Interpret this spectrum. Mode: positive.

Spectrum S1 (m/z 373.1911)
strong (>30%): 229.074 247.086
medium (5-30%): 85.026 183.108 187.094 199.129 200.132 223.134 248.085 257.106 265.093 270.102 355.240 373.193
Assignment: Ion formula probably C24H25N2O2+. Observed at 131 s.
Peak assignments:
- 229.074 C16H9N2+
- 247.086 C16H11N2O+
- 257.106 C18H13N2+
- 373.193 precursor

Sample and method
Sample origin: Citrus sinensis
Mass spectrometer: maXis 4G
Preparation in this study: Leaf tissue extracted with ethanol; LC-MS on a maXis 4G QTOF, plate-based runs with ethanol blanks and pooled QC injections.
Material: leaf
Strain: Valencia orange
Extract: ethanol
Dataset: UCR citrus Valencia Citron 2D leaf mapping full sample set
